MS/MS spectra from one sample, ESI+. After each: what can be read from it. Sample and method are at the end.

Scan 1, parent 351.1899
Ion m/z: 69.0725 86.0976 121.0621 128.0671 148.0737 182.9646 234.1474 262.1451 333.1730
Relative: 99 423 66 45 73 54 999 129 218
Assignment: Formula candidates: C18H27N2O5+ (score 0.26, explains 67%). By mass alone: 86.0976 C5H12N+. Commonly read as 86.0976 (leucine or isoleucine immonium), though other structures fit. RT 17.5 min.

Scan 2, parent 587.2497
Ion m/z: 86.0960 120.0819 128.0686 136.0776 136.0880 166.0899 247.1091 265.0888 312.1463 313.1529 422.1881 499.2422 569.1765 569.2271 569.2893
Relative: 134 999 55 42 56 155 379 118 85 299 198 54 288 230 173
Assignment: Best ion formula, uncertain: C32H35N4O7+. Estimated probability 0.69. RT 17.4 min.
Assigned peaks: 86.0960 C5H12N+ | 120.0819 C8H10N+ | 136.0880 C7H10N3+ | 247.1091 C13H15N2O3+ | 312.1463 C15H22NO6+ | 422.1881 C27H24N3O2+

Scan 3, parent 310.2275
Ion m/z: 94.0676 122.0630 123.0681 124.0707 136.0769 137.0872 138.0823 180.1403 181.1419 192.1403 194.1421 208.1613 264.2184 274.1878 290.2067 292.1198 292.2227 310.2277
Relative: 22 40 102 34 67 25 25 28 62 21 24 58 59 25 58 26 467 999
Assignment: Best ion formula, uncertain: C18H30NO3+. The selected precursor is its M+2 isotope peak. RT 17.5 min.

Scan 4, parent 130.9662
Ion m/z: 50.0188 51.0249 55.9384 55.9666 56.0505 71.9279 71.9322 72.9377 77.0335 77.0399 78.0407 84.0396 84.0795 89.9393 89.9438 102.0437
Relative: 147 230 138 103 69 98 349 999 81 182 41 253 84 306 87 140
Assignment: Likely inorganic or metal-containing ion. A better scan would help confirm this. Estimated probability 0.78. RT 17.8 min.

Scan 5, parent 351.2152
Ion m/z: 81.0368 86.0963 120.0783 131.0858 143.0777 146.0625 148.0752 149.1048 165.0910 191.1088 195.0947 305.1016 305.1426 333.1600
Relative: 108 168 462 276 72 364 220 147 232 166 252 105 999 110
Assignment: By mass alone: 131.0858 C10H11+, 86.0963 C5H12N+. Commonly read as 86.0963 (leucine or isoleucine immonium), though other structures fit. RT 17.8 min.

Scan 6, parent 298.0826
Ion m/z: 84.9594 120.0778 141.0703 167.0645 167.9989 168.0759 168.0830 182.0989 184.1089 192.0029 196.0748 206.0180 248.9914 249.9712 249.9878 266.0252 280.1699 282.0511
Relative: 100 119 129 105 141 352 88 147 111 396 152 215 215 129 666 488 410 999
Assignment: By mass alone: 141.0703 C11H9+. RT 17.5 min.

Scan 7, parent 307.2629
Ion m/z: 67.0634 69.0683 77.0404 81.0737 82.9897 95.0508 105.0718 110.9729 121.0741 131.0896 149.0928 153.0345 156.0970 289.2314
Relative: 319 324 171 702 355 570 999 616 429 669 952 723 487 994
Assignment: Best ion formula, uncertain: C20H35O2+. Another ion of the same compound would help confirm this. RT 17.3 min.

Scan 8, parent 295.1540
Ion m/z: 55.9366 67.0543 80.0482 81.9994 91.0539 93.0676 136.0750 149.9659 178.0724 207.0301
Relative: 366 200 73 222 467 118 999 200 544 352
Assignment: By mass alone: 91.0539 C7H7+, 67.0543 C5H7+. Commonly read as 91.0539 (benzyl or tropylium), though other structures fit. RT 17.4 min.

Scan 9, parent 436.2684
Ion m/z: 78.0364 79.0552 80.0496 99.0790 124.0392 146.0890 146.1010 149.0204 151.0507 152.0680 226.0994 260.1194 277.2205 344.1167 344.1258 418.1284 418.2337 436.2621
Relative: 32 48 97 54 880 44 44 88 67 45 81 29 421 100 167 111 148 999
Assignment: By mass alone: 80.0496 C5H6N+, 79.0552 C6H7+. RT 17.6 min.

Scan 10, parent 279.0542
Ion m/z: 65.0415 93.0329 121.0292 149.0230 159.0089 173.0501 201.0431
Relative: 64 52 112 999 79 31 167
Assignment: Formula candidates: C11H11N4O3S+ (score 0.70, explains 83%). Top candidate: [M+H]+ of C11H10N4O3S. If C11H11N4O3S+: assigned ions: 149.0230 C8H5O3+, 121.0292 C7H5O2+, 93.0329 C6H5O+. RT 17.7 min.

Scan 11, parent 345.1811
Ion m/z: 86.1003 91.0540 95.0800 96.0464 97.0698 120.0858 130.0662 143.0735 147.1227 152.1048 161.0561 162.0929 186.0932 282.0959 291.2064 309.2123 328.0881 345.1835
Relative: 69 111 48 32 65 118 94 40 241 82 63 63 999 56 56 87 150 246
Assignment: By mass alone: 130.0662 C9H8N+, 91.0540 C7H7+. RT 17.5 min.

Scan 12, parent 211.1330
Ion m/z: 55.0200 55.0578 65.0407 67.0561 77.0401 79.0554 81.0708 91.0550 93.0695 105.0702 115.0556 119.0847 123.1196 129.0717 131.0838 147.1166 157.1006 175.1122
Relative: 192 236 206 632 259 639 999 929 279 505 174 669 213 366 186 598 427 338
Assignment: Ion formula C12H19O3+; adduct and structure open. A better scan would help confirm this. Estimated probability 0.97. RT 17.7 min.
Assigned peaks: 79.0554 C6H7+ | 81.0708 C6H9+ | 91.0550 C7H7+ | 93.0695 C7H9+ | 105.0702 C8H9+ | 119.0847 C9H11+ | 147.1166 C11H15+ | 157.1006 C12H13+ | 175.1122 C12H15O+

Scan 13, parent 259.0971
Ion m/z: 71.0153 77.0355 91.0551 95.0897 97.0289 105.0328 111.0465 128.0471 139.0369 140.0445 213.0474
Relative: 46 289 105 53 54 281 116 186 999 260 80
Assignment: Formula candidates: C8H15N6O2S+ (score 0.09, explains 68%). By mass alone: 140.0445 C5H6N3O2+, 91.0551 C7H7+. RT 17.5 min.

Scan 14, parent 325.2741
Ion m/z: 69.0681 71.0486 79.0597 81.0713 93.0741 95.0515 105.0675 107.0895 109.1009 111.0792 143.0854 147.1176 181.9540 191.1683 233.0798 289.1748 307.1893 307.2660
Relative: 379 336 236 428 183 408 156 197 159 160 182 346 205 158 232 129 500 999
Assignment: Best ion formula, uncertain: C20H37O3+. RT 17.7 min.

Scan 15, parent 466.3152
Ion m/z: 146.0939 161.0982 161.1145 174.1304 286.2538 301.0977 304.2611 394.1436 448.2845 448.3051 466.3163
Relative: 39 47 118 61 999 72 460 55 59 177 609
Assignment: Likely formula C26H43NO6 ([M+H]+, ion C26H44NO6+). Estimated probability 0.85. RT 17.3 min.
Assigned peaks: 286.2538 C20H32N+ | 448.3051 C26H42NO5+ | 466.3163 C26H44NO6+ (precursor)

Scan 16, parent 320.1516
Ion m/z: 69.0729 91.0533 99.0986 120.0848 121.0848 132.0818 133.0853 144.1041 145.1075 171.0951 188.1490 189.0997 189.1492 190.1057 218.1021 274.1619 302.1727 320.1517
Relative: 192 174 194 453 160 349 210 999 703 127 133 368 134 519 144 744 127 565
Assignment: By mass alone: 145.1075 C5H13N4O+, 132.0818 C9H10N+, 121.0848 C5H13O3+. RT 17.4 min.

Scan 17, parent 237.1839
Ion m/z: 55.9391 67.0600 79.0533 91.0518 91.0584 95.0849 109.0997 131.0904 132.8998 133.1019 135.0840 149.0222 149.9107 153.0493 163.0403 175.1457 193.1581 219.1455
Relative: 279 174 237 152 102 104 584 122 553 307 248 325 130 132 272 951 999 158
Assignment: Likely formula C15H24O2 ([M+H]+, ion C15H25O2+). Some main peaks are unassigned, so the spectrum may be mixed. RT 17.3 min.

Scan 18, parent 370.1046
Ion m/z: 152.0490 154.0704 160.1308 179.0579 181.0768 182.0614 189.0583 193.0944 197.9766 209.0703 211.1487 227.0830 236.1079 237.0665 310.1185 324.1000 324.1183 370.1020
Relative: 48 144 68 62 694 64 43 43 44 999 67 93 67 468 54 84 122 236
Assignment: Formula candidates: C15H20N3O6S+ (score 0.26, explains 89%); C18H16N3O6+ (score 0.21, explains 81%). RT 17.6 min.

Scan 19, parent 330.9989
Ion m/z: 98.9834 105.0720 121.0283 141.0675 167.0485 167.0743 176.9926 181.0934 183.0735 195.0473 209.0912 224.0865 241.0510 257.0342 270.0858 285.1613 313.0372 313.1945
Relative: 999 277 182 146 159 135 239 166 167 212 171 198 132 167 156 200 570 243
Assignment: No confident match or formula. RT 17.6 min.

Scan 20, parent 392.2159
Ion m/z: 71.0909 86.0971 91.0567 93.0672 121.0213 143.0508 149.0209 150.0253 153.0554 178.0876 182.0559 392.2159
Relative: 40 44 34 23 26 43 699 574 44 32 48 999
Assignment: By mass alone: 153.0554 C8H9O3+, 86.0971 C5H12N+. RT 17.3 min.

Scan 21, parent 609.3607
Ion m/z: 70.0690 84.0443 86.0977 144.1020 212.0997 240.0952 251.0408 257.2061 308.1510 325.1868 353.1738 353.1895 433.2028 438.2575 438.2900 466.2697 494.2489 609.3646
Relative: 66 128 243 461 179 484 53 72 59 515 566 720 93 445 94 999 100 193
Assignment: By mass alone: 86.0977 C5H12N+, 84.0443 C4H6NO+. Commonly read as 86.0977 (leucine or isoleucine immonium), though other structures fit. RT 17.4 min.

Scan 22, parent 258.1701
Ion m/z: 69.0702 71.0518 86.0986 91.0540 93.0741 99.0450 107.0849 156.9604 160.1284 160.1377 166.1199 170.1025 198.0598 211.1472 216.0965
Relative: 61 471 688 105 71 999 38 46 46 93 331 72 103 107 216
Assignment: By mass alone: 99.0450 C5H7O2+, 69.0702 C5H9+. RT 17.3 min.

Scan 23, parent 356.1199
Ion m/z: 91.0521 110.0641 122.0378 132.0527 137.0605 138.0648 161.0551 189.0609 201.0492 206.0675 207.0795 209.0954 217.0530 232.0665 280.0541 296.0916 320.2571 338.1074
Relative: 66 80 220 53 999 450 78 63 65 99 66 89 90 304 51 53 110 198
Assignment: Ion formula C20H19O6+; adduct and structure open. The selected precursor is its M+1 isotope peak. RT 17.8 min.

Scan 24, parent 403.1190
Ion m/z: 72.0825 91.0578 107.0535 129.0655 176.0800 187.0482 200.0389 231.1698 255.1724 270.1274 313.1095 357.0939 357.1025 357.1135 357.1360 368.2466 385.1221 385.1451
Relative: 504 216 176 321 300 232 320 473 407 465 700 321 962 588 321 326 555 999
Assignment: Losses from the precursor: CH2O2 to 357.1135, C8H13NO5 to 200.0389. RT 17.4 min.

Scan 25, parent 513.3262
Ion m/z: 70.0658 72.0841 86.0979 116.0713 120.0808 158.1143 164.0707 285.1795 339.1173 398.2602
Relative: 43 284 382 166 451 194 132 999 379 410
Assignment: By mass alone: 120.0808 C8H10N+, 116.0713 C5H10NO2+. Commonly read as 120.0808 (phenylalanine immonium), though other structures fit. RT 17.4 min.

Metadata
Source given for the study: vinegar
Acquired on: Agilent 5977B,  TripleTOF5600
Material: commercial vinegar
Data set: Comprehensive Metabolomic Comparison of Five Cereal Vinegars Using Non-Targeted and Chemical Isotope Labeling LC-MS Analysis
Keywords: GC-MS, LC-MS
Accession: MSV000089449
